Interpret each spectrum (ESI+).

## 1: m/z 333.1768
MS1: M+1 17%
"51.9438","7"  "58.0652","22"[C3H8N+]  "70.0649","10"[C4H8N+]  "84.0807","100"[C5H10N+]  "91.0542","50"[C7H7+]  "92.0577","19"  "129.1021","39"[C6H13N2O+]  "241.2721","11"
-> Likely formula C13H24N4O6 ([M+H]+, ion C13H25N4O6+). Eluted at 14.8 min. Collision energy 50.

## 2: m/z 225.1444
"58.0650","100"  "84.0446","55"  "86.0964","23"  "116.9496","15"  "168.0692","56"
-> Small ions: 86.0964 C5H12N+, 58.0650 C3H8N+. Commonly read as 86.0964 (leucine or isoleucine immonium), though other structures fit. No formula scored well. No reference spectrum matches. The spectrum may be mixed. Eluted at 14.8 min. Collision energy 50.

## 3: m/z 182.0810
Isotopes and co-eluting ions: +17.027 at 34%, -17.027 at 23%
"42.9357","18"  "91.0538","44"[C7H7+]  "119.0494","43"[C8H7O+]  "123.0441","61"[C7H7O2+]  "136.0757","100"[C8H10NO+]  "145.9419","19"
-> [M+H]+ of C9H11NO3; probably Tyrosine, NC(Cc1ccc(O)cc1)C(=O)O or a near isomer. Class: Carboxylic acids and derivatives. Eluted at 14.8 min. Collision energy 50.
Structure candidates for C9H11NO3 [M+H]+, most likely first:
- Tyrosine, NC(Cc1ccc(O)cc1)C(=O)O 43%
- other 57%

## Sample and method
Source: Escherichia coli
Acquired on: Thermo Orbitrap Exploris 240
Treatment: untreated growth control
Time: 4 h
Strain: clinical isolate
Material: culture supernatant
Dataset: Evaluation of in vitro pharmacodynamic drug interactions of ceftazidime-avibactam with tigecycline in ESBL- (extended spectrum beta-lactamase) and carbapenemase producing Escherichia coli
